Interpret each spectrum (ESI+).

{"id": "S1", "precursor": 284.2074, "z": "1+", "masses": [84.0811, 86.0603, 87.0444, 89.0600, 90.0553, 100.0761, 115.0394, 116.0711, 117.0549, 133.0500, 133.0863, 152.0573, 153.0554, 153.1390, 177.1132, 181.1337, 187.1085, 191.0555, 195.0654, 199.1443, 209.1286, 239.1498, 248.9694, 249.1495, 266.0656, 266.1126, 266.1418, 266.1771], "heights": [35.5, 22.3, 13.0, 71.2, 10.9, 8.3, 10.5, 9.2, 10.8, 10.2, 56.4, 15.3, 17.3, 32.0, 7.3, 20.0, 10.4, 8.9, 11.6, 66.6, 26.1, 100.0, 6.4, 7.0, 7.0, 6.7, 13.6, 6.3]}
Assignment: The ion is C12H30NO6+. Likely class: Organooxygen compounds. This scan alone may not settle the call. (p = 0.95). RT = 1.4 min.
Peak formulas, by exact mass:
m/z 87.0444 C4H7O2+
m/z 89.0600 C4H9O2+
m/z 115.0394 C5H7O3+
m/z 117.0549 C5H9O3+
m/z 133.0500 C5H9O4+
m/z 133.0863 C6H13O3+
m/z 239.1498 C10H23O6+ loss of C2H7N

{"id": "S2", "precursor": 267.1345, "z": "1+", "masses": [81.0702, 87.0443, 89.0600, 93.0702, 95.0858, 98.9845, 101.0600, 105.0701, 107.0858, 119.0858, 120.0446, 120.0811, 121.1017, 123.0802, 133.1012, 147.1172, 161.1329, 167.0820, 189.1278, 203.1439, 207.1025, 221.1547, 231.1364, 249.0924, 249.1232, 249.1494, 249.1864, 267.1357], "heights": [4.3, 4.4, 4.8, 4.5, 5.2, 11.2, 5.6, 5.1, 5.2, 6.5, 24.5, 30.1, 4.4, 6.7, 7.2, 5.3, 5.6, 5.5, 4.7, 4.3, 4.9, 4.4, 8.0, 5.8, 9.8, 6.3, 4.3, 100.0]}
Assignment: Tentative composition C13H19N2O4+. This scan alone may not settle the call. (p = 0.87). RT = 1.4 min.
Peak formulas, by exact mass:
m/z 81.0702 C6H9+
m/z 87.0443 C4H7O2+
m/z 89.0600 C4H9O2+
m/z 93.0702 C7H9+
m/z 95.0858 C7H11+
m/z 101.0600 C5H9O2+
m/z 105.0701 C8H9+
m/z 107.0858 C8H11+
m/z 119.0858 C9H11+
m/z 120.0446 C7H6NO+
m/z 120.0811 C8H10N+
m/z 121.1017 C9H13+
m/z 123.0802 C8H11O+
m/z 133.1012 C10H13+
m/z 147.1172 C11H15+
m/z 161.1329 C12H17+
m/z 167.0820 C8H11N2O2+
m/z 207.1025 C12H15O3+ loss of CH4N2O
m/z 249.1232 C13H17N2O3+ loss of H2O
m/z 267.1357 C13H19N2O4+ precursor

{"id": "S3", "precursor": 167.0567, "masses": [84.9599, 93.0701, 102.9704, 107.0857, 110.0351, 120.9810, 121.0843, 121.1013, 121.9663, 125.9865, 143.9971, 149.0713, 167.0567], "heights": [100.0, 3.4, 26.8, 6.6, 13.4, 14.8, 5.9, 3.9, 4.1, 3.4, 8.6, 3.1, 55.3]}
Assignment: Tentative composition C6H7N4O2+. Much of the strong signal is not assigned to this ion. RT = 1.4 min

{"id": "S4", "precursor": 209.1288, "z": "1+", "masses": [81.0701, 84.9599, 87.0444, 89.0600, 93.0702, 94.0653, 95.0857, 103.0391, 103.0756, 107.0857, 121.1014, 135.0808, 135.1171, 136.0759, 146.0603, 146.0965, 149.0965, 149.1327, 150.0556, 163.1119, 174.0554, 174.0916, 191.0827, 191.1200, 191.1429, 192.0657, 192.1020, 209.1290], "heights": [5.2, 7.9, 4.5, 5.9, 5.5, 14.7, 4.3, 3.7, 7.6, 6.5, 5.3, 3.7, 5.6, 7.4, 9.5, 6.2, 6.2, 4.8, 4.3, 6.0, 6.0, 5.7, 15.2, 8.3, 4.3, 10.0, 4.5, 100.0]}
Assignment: The ion is C11H17N2O2+. (p = 0.99). RT = 1.4 min.
Peak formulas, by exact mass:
m/z 81.0701 C6H9+
m/z 87.0444 C4H7O2+
m/z 93.0702 C7H9+
m/z 94.0653 C6H8N+
m/z 95.0857 C7H11+
m/z 103.0756 C5H11O2+
m/z 107.0857 C8H11+
m/z 121.1014 C9H13+ loss of C2H4N2O2
m/z 135.0808 C9H11O+ loss of C2H6N2O
m/z 135.1171 C10H15+ loss of CH2N2O2
m/z 136.0759 C8H10NO+ loss of C3H7NO
m/z 146.0603 C9H8NO+ loss of C2H9NO
m/z 146.0965 C10H12N+ loss of CH5NO2
m/z 149.0965 C10H13O+ loss of CH4N2O
m/z 150.0556 C8H8NO2+ loss of C3H9N
m/z 174.0916 C11H12NO+ loss of H2O + NH3
m/z 192.1020 C11H14NO2+ loss of NH3
m/z 209.1290 C11H17N2O2+ precursor

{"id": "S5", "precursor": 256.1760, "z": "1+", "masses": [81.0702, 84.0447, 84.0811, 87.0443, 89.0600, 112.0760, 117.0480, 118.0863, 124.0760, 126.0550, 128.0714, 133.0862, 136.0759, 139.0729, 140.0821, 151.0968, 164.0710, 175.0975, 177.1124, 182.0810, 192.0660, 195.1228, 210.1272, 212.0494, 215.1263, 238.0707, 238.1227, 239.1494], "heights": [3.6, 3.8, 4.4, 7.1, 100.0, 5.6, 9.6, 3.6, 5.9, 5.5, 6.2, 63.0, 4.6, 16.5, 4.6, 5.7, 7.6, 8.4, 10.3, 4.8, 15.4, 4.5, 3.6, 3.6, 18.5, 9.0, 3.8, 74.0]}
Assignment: [M+NH4]+ of C10H22O6, probably pentaethylene glycol, OCCOCCOCCOCCOCCO. Likely class: Organooxygen compounds. (p = 0.86). RT = 1.4 min.
Peak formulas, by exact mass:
m/z 87.0443 C4H7O2+
m/z 89.0600 C4H9O2+
m/z 133.0862 C6H13O3+
m/z 151.0968 C6H15O4+
m/z 175.0975 C8H15O4+ loss of C2H11NO2
m/z 177.1124 C8H17O4+ loss of C2H9NO2
m/z 195.1228 C8H19O5+ loss of C2H7NO
m/z 239.1494 C10H23O6+ loss of NH3
Structure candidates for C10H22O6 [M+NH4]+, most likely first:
86% pentaethylene glycol, OCCOCCOCCOCCOCCO
14% none of these

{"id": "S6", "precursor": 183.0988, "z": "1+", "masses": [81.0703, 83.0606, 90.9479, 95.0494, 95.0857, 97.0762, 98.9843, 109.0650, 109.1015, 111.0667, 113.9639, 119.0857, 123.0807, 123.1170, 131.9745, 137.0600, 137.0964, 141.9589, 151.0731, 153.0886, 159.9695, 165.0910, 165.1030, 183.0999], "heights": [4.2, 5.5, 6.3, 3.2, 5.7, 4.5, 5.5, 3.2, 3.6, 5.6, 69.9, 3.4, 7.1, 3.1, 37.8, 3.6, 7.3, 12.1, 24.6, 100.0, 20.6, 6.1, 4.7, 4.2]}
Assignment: Reads as inorganic or metal-containing ion. This scan alone may not settle the call. (p = 0.75). RT = 1.4 min

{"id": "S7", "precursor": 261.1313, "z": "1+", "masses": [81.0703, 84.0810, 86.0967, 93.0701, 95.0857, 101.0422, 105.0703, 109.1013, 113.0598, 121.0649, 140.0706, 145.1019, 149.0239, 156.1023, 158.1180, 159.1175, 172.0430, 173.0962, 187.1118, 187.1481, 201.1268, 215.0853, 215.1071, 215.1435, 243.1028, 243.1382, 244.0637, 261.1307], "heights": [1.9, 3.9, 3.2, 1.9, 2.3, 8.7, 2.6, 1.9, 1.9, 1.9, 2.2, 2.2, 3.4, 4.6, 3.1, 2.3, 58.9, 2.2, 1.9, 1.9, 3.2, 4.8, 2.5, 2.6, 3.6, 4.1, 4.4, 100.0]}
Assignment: The ion is C10H22NaO6+. Another ion of the same compound would help confirm this. RT = 1.5 min

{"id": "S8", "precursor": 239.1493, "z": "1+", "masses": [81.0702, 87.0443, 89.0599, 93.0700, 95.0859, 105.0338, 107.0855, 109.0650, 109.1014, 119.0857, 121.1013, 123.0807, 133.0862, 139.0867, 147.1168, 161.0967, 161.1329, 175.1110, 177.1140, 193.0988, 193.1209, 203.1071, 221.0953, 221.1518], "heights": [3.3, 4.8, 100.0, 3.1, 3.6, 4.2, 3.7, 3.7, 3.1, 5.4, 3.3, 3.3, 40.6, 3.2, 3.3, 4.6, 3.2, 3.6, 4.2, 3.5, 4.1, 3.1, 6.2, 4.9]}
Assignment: Fragments with one fitting formula: 133.0862 C6H13O3+, 89.0599 C4H9O2+. Ranked ion formulas (unconfirmed): C10H23O6+ (score 0.49, explains 65%). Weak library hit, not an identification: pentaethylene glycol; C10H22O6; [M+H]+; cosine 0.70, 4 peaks. RT = 1.5 min

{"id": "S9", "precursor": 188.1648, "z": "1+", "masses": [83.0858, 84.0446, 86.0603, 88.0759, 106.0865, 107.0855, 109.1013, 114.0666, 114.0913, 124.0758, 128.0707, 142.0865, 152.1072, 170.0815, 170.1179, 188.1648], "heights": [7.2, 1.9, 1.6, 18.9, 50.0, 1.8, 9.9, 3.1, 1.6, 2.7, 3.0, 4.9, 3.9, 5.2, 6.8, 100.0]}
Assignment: [M+H]+ of C10H21NO2; best candidate, uncertain: Cyclohexyldiethanolamine, OCCN(CCO)C1CCCCC1. Likely class: Organonitrogen compounds. (p = 0.66). RT = 1.6 min.
Peak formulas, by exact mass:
m/z 83.0858 C6H11+
m/z 88.0759 C4H10NO+
m/z 106.0865 C4H12NO2+ loss of C6H10
m/z 109.1013 C8H13+ loss of C2H9NO2
m/z 188.1648 C10H22NO2+ precursor
Structure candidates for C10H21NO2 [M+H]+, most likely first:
66% Cyclohexyldiethanolamine, OCCN(CCO)C1CCCCC1
34% none of these

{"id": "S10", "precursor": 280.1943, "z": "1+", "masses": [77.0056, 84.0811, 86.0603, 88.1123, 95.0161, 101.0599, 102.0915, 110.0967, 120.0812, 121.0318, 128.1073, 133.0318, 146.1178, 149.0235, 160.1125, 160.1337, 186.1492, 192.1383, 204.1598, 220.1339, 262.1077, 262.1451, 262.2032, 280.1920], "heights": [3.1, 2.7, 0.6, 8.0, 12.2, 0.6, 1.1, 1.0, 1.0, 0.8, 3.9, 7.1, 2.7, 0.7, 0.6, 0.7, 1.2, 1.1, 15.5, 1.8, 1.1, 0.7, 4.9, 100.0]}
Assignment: Fragments with one fitting formula: 146.1178 C7H16NO2+, 102.0915 C5H12NO+, 88.1123 C5H14N+. Ranked ion formulas (unconfirmed): C13H30NO3S+ (score 0.26, explains 80%). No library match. RT = 1.6 min

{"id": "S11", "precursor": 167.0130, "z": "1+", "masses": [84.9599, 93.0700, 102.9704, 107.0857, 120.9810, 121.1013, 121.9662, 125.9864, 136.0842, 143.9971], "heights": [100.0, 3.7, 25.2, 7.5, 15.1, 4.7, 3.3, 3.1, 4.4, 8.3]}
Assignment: Reads as inorganic or metal-containing ion. (p = 0.80). RT = 1.7 min

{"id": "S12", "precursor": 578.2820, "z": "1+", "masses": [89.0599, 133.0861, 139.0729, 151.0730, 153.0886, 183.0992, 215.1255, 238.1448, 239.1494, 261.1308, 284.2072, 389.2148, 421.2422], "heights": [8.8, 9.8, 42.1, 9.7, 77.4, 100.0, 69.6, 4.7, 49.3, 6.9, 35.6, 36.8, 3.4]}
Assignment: Fragments with one fitting formula: 133.0861 C6H13O3+, 89.0599 C4H9O2+. Formula: undetermined. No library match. RT = 1.8 min

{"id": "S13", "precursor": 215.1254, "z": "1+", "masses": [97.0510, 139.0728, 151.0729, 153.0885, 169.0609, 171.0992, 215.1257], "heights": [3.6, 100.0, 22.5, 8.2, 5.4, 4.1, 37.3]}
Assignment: Tentatively 2-N,4-N-bis(methoxymethyl)-1,3,5-triazine-2,4,6-triamine, COCNc1nc(N)nc(NCOC)n1 or a related isomer (C7H14N6O2, [M+H]+). (p = 0.51). RT = 1.8 min.
Structure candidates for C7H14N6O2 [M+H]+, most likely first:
30% 2-N,2-N-bis(methoxymethyl)-1,3,5-triazine-2,4,6-triamine, COCN(COC)c1nc(N)nc(N)n1
30% 2-N,4-N-bis(methoxymethyl)-1,3,5-triazine-2,4,6-triamine, COCNc1nc(N)nc(NCOC)n1
40% none of these

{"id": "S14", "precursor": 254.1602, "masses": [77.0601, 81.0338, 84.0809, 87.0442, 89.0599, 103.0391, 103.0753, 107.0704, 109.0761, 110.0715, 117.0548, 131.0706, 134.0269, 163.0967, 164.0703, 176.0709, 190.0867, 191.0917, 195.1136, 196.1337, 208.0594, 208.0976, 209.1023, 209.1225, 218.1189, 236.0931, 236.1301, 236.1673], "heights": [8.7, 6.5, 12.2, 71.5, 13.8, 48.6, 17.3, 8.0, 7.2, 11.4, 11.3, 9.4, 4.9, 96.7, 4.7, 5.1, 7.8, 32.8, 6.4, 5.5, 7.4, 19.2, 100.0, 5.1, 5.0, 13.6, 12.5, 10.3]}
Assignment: Ion C10H24NO6+, likely [M+NH4]+ of C10H20O6; structure open. (p = 0.77). RT = 1.8 min.
Peak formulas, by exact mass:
m/z 77.0601 C3H9O2+
m/z 81.0338 C5H5O+
m/z 87.0442 C4H7O2+
m/z 89.0599 C4H9O2+
m/z 103.0391 C4H7O3+
m/z 103.0753 C5H11O2+
m/z 107.0704 C4H11O3+
m/z 117.0548 C5H9O3+
m/z 131.0706 C6H11O3+
m/z 163.0967 C7H15O4+ loss of C3H9NO2
m/z 191.0917 C8H15O5+ loss of C2H9NO
m/z 209.1023 C8H17O6+ loss of C2H7N

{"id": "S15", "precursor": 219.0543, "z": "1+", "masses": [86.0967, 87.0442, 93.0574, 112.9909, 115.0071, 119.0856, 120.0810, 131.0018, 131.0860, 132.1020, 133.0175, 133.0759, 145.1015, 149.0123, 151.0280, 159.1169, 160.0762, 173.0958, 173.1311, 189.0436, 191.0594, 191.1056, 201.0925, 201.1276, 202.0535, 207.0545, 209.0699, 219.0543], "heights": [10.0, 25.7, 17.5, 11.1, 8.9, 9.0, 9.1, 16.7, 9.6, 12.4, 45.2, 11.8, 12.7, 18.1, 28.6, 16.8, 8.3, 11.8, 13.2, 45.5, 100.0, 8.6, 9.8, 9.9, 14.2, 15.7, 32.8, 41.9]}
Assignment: Reads as calcium adduct ion (CaC7H15O5+). (p = 0.54). RT = 1.9 min

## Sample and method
Source given for the study: environmental samples
Instrument: Q Exactive
Sample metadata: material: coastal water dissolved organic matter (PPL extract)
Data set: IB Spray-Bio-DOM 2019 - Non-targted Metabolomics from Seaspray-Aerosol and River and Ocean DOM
